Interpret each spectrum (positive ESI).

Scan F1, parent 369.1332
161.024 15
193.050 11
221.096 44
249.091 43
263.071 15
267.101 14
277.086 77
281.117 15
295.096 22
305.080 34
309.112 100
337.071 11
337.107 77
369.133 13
C21H21O6+; most likely C21H20O6 as [M+H]+. No structure assigned. Confidence 0.73. RT 315 s.
Assigned peaks: 161.024 = C9H5O3+; 193.050 = C10H9O4+; 221.096 = C16H13O+; 249.091 = C17H13O2+; 263.071 = C17H11O3+; 267.101 = C17H15O3+; 277.086 = C18H13O3+; 281.117 = C18H17O3+; 295.096 = C18H15O4+; 369.133 = C21H21O6+ (precursor)

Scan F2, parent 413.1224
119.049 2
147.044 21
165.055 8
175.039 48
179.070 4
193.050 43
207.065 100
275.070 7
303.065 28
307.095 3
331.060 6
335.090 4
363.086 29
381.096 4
Tentative composition C22H21O8+. Confidence 0.59. RT 317 s.
Assigned peaks: 147.044 = C9H7O2+; 165.055 = C9H9O3+; 175.039 = C10H7O3+; 179.070 = C10H11O3+; 193.050 = C10H9O4+; 207.065 = C11H11O4+; 331.060 = C20H11O5+

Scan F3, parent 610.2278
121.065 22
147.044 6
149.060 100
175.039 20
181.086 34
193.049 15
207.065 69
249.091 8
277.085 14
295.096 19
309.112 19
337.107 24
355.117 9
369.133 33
C32H36NO11+; most likely C32H32O11 as [M+NH4]+. No structure assigned. Confidence 0.78. RT 317 s.
Assigned peaks: 121.065 = C8H9O+; 147.044 = C9H7O2+; 149.060 = C9H9O2+; 175.039 = C10H7O3+; 181.086 = C10H13O3+; 193.049 = C10H9O4+; 207.065 = C11H11O4+; 249.091 = C17H13O2+; 309.112 = C19H17O4+; 337.107 = C20H17O5+

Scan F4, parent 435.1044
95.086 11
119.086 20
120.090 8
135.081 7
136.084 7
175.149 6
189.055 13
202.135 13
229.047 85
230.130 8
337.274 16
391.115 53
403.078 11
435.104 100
Tentative composition C22H20NaO8+. Confidence 0.73. RT 318 s.
Assigned peaks: 95.086 = C7H11+; 119.086 = C9H11+; 135.081 = C9H11O+; 189.055 = C11H9O3+; 229.047 = C11H10NaO4+; 435.104 = C22H20NaO8+ (precursor)

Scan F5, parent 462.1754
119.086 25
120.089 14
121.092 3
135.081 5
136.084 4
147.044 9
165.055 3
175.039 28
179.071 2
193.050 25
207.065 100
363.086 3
C23H28NO9+; most likely C23H24O9 as [M+NH4]+. No structure assigned. Confidence 0.78. RT 318 s.
Assigned peaks: 119.086 = C9H11+; 135.081 = C9H11O+; 147.044 = C9H7O2+; 175.039 = C10H7O3+; 193.050 = C10H9O4+; 207.065 = C11H11O4+

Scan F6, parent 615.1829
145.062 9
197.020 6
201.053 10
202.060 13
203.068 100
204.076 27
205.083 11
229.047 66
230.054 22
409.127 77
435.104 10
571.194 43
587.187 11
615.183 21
C32H32NaO11+; most likely C32H32O11 as [M+Na]+. No structure assigned. Confidence 0.71. RT 318 s.
Assigned peaks: 145.062 = C8H10NaO+; 201.053 = C10H10NaO3+; 202.060 = C10H11NaO3+•; 203.068 = C10H12NaO3+; 204.076 = C10H13NaO3+•; 205.083 = C10H14NaO3+; 229.047 = C11H10NaO4+; 409.127 = C21H22NaO7+; 571.194 = C31H32NaO9+; 615.183 = C32H32NaO11+ (precursor)

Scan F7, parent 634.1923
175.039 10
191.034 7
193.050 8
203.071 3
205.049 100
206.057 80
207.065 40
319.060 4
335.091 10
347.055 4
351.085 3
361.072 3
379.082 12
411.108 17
Tentative composition C33H32NO12+. Confidence 0.61. RT 319 s.
Assigned peaks: 175.039 = C10H7O3+; 191.034 = C10H7O4+; 193.050 = C10H9O4+; 205.049 = C11H9O4+; 206.057 = C11H10O4+•; 207.065 = C11H11O4+; 347.055 = C20H11O6+; 379.082 = C21H15O7+; 411.108 = C22H19O8+

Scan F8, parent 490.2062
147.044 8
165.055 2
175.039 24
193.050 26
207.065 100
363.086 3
Tentative composition C25H32NO9+. Confidence 0.51. RT 319 s.
Assigned peaks: 147.044 = C9H7O2+; 175.039 = C10H7O3+; 193.050 = C10H9O4+; 207.065 = C11H11O4+

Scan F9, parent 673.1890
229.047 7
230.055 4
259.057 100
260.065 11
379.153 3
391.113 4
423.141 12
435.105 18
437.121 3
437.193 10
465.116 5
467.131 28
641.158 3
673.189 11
Tentative composition C34H34NaO13+. Confidence 0.68. RT 319 s.
Assigned peaks: 229.047 = C11H10NaO4+; 259.057 = C12H12NaO5+; 260.065 = C12H13NaO5+•; 465.116 = C23H22NaO9+; 467.131 = C23H24NaO9+; 673.189 = C34H34NaO13+ (precursor)

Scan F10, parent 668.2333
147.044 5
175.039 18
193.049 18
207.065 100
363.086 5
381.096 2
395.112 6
Tentative composition C34H38NO13+. Confidence 0.70. RT 320 s.
Assigned peaks: 147.044 = C9H7O2+; 175.039 = C10H7O3+; 193.049 = C10H9O4+; 207.065 = C11H11O4+

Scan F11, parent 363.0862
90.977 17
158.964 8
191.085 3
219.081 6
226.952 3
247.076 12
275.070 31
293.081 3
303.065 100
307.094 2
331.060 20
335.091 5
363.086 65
Tentative composition C21H15O6+. RT 320 s.

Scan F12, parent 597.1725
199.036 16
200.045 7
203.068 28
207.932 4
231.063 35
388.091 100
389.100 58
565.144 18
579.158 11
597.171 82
Tentative composition C32H30NaO10+. This ion alone may not settle the call. Confidence 0.69. RT 321 s.
Assigned peaks: 199.036 = C10H8NaO3+; 203.068 = C10H12NaO3+; 231.063 = C11H12NaO4+; 389.100 = C21H18NaO6+; 597.171 = C32H30NaO10+ (precursor)

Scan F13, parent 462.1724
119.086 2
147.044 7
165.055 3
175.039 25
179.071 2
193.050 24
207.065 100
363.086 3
Candidate ion formulas, none certain: C21H29NNaO9+ (91% of fragment height); C27H28NO4S+ (91% of fragment height). RT 321 s.

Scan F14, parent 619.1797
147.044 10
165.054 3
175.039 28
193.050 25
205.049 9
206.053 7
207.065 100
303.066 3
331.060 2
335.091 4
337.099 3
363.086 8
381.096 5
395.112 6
Tentative composition C33H31O12+. Confidence 0.75. RT 321 s.
Assigned peaks: 147.044 = C9H7O2+; 175.039 = C10H7O3+; 193.050 = C10H9O4+; 205.049 = C11H9O4+; 207.065 = C11H11O4+; 335.091 = C20H15O5+; 395.112 = C22H19O7+

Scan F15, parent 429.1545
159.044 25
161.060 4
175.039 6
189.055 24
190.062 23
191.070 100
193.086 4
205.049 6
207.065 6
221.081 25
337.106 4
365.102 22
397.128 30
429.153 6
C23H25O8+; most likely C23H24O8 as [M+H]+. No structure assigned. Confidence 0.88. RT 322 s.
Assigned peaks: 159.044 = C10H7O2+; 161.060 = C10H9O2+; 175.039 = C10H7O3+; 189.055 = C11H9O3+; 190.062 = C11H10O3+•; 191.070 = C11H11O3+; 193.086 = C11H13O3+; 205.049 = C11H9O4+; 207.065 = C11H11O4+; 221.081 = C12H13O4+; 365.102 = C21H17O6+; 397.128 = C22H21O7+; 429.153 = C23H25O8+ (precursor)
Structure candidates for C23H24O8 [M+H]+, most likely first: 0.18 COC(=O)C=Cc1ccc(OCOc2ccc(C=CC(=O)OC)cc2OC)c(OC)c1; 0.07 COC(=O)C=Cc1cc(OC)c2c(c1)C(C(=O)OC)C(c1ccc(OC)c(OC)c1)O2; 0.75 other

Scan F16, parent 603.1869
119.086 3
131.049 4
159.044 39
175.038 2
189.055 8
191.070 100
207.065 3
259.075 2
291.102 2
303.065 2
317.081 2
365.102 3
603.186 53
Candidate ion formulas, none certain: C33H31O11+ (90% of fragment height). RT 322 s.

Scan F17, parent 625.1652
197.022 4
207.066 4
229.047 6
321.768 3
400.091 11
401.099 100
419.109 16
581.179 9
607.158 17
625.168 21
Candidate ion formulas, none certain: C30H29N2O13+ (88% of fragment height). RT 323 s.

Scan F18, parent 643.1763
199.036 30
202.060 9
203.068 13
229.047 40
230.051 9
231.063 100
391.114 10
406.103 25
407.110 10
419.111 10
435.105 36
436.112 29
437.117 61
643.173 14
C33H32NaO12+; most likely C33H32O12 as [M+Na]+. No structure assigned. Confidence 0.84. RT 323 s.
Assigned peaks: 203.068 = C10H12NaO3+; 229.047 = C11H10NaO4+; 231.063 = C11H12NaO4+; 406.103 = C21H19NaO7+•; 407.110 = C21H20NaO7+; 419.111 = C22H20NaO7+; 435.105 = C22H20NaO8+; 437.117 = C31H17O3+; 643.173 = C33H32NaO12+ (precursor)

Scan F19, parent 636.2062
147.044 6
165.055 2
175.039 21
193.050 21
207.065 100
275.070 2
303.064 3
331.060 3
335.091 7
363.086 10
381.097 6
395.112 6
C33H34NO12+; most likely C33H30O12 as [M+NH4]+. No structure assigned. Confidence 0.87. RT 324 s.
Assigned peaks: 147.044 = C9H7O2+; 175.039 = C10H7O3+; 193.050 = C10H9O4+; 207.065 = C11H11O4+

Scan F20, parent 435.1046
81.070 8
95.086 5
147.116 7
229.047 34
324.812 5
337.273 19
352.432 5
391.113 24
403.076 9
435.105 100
Ion formula C22H20NaO8+; adduct and structure open. This scan alone may not settle the call. RT 324 s.

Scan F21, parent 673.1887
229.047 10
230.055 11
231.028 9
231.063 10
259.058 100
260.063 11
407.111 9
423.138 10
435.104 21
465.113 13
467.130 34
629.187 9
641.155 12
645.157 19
Tentative composition C34H34NaO13+. Confidence 0.68. RT 325 s.
Assigned peaks: 229.047 = C11H10NaO4+; 230.055 = C11H11NaO4+•; 231.028 = C10H8NaO5+; 231.063 = C11H12NaO4+; 259.058 = C12H12NaO5+; 407.111 = C21H20NaO7+; 423.138 = C31H19O2+

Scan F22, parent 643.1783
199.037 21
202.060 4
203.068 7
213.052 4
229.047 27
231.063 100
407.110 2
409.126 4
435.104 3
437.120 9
C33H32NaO12+; most likely C33H32O12 as [M+Na]+. No structure assigned. Confidence 0.80. RT 325 s.
Assigned peaks: 199.037 = C10H8NaO3+; 203.068 = C10H12NaO3+; 213.052 = C11H10NaO3+; 229.047 = C11H10NaO4+; 231.063 = C11H12NaO4+

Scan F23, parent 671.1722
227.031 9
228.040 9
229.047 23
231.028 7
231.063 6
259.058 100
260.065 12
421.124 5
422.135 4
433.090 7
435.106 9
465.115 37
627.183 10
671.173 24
Tentative composition C34H32NaO13+. Confidence 0.66. RT 325 s.
Assigned peaks: 227.031 = C11H8NaO4+; 231.028 = C10H8NaO5+; 231.063 = C11H12NaO4+; 259.058 = C12H12NaO5+; 421.124 = C31H17O2+; 433.090 = C22H18NaO8+; 435.106 = C22H20NaO8+; 671.173 = C34H32NaO13+ (precursor)

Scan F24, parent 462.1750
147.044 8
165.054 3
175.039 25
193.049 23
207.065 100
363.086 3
C23H28NO9+; most likely C23H24O9 as [M+NH4]+. No structure assigned. Confidence 0.80. RT 325 s.
Assigned peaks: 147.044 = C9H7O2+; 175.039 = C10H7O3+; 193.049 = C10H9O4+; 207.065 = C11H11O4+

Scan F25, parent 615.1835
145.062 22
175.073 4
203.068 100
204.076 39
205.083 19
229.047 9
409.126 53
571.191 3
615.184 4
Tentative composition C32H32NaO11+. This scan alone may not settle the call. Confidence 0.70. RT 328 s.
Assigned peaks: 145.062 = C8H10NaO+; 203.068 = C10H12NaO3+; 204.076 = C10H13NaO3+•; 205.083 = C10H14NaO3+; 229.047 = C11H10NaO4+; 409.126 = C21H22NaO7+; 615.184 = C32H32NaO11+ (precursor)

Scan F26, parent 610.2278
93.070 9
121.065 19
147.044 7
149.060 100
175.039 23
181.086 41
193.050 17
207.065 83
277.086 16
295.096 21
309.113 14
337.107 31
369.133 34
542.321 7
C32H36NO11+; most likely C32H32O11 as [M+NH4]+. No structure assigned. Confidence 0.78. RT 328 s.
Assigned peaks: 93.070 = C7H9+; 121.065 = C8H9O+; 147.044 = C9H7O2+; 149.060 = C9H9O2+; 175.039 = C10H7O3+; 181.086 = C10H13O3+; 193.050 = C10H9O4+; 207.065 = C11H11O4+; 277.086 = C18H13O3+; 309.113 = C19H17O4+

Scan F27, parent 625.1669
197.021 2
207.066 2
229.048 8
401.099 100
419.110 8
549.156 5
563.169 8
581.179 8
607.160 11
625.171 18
Tentative composition C33H30NaO11+. This ion alone may not settle the call. Confidence 0.75. RT 328 s.
Assigned peaks: 229.048 = C11H10NaO4+; 401.099 = C22H18NaO6+; 419.110 = C22H20NaO7+; 549.156 = C33H25O8+; 563.169 = C32H28NaO8+; 581.179 = C32H30NaO9+; 607.160 = C33H28NaO10+; 625.171 = C33H30NaO11+ (precursor)

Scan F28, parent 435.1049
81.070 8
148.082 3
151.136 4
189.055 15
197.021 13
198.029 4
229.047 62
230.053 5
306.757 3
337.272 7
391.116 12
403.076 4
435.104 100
Tentative composition C22H20NaO8+. Confidence 0.73. RT 330 s.
Assigned peaks: 81.070 = C6H9+; 189.055 = C11H9O3+; 197.021 = C10H6NaO3+; 229.047 = C11H10NaO4+; 391.116 = C21H20NaO6+; 435.104 = C22H20NaO8+ (precursor)

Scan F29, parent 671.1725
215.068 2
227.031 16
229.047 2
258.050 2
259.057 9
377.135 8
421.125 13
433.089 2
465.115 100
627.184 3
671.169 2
C34H32NaO13+; most likely C34H32O13 as [M+Na]+. No structure assigned. Confidence 0.73. RT 331 s.
Assigned peaks: 227.031 = C11H8NaO4+; 259.057 = C12H12NaO5+; 465.115 = C23H22NaO9+; 671.169 = C34H32NaO13+ (precursor)

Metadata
Species: Stachytarpheta cayennensis
Acquired on: Q Exactive
Preparation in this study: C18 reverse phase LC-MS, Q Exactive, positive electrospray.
Latitude and longitude as deposited: 21.63 N, 158.04 W
Extract: methanol-water (4:1)
Method: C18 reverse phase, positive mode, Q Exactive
Material: plant
Study: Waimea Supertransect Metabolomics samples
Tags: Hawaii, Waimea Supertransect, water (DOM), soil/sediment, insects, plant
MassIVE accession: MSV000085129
